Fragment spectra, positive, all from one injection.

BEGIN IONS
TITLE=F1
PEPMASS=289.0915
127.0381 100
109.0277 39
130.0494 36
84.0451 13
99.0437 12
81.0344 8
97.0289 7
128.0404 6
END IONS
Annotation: Precursor loses C6H10O5 to 127.0381, C6H12O6 to 109.0277. The ion is C12H17O8+. This scan alone may not settle the call. RT = 0.3 min

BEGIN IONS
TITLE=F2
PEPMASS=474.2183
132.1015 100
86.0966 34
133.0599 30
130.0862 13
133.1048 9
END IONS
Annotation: Low-mass fragments fit 130.0862 C6H12NO2+, 86.0966 C5H12N+. Possible markers: 86.0966 (leucine or isoleucine immonium). No confident formula. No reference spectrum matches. RT = 0.4 min

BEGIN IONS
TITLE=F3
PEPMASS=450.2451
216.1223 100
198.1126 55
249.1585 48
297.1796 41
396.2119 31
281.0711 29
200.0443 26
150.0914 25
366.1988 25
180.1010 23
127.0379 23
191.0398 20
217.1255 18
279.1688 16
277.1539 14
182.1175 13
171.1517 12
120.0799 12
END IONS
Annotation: Precursor loses 3 H2O to 396.2119. Low-mass fragments fit 150.0914 C9H12NO+, 120.0799 C8H10N+. No confident formula. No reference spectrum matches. RT = 0.5 min

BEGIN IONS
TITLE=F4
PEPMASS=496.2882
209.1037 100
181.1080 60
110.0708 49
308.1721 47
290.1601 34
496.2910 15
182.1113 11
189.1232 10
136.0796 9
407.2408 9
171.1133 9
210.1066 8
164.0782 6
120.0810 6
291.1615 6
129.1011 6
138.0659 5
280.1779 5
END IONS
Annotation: C22H38N7O6+; most likely C22H37N7O6 as [M+H]+. No structure assigned. Class: Polypeptides. RT = 0.6 min.
Ranked candidates for C22H37N7O6 [M+H]+: CC(NC(=O)C(NC(=O)C(NC(=O)C(C)NC(=O)C(N)Cc1cnc[nH]1)C(C)C)C(C)C)C(=O)O (in silico): 0.15 | other: 0.85

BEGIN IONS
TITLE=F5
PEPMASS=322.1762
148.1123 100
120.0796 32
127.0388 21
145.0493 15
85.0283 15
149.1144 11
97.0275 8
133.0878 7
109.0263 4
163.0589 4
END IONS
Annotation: Low-mass fragments fit 148.1123 C10H14N+, 127.0388 C6H7O3+, 120.0796 C8H10N+. Possible markers: 120.0796 (phenylalanine immonium). Ranked ion formulas (unconfirmed): C16H24N3O4+ (score 0.58, explains 85%). Top candidate: [M+H]+ of C16H23N3O4. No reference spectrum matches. RT = 0.6 min

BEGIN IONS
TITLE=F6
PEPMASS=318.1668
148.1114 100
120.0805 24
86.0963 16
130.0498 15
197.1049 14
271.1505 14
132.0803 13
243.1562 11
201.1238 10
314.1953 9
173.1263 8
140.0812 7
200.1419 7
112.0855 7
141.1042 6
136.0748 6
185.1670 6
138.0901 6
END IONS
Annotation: Ion formula probably C13H24N3O6+. The call may need more than this one scan. RT = 0.6 min

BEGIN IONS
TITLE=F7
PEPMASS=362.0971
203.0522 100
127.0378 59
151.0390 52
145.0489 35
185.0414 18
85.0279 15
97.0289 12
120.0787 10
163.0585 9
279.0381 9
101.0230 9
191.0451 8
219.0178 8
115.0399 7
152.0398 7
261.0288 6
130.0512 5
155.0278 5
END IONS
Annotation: Low-mass fragments fit 101.0230 C4H5O3+, 97.0289 C5H5O2+, 85.0279 C4H5O2+. No confident formula. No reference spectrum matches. RT = 0.6 min

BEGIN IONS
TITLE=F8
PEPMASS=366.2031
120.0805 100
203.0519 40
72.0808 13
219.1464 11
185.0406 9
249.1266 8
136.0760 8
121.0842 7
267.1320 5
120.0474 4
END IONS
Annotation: [M+H]+ of C18H27N3O5; a weak lead is Thr-Phe-Val, CC(C)C(NC(=O)C(Cc1ccccc1)NC(=O)C(N)C(C)O)C(=O)O or something close to it. RT = 1.7 min

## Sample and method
Source given for the study: food metagenome
MS platform: maXis
Preparation in this study: Standard ethanol extraction; C18 reversed-phase UHPLC on a Bruker maXis Impact, positive-mode LC-MS/MS.
Sample metadata: extract: ethanol; method: C18 RP-UHPLC, positive mode, maXis Impact; material: homemade fig jam
Data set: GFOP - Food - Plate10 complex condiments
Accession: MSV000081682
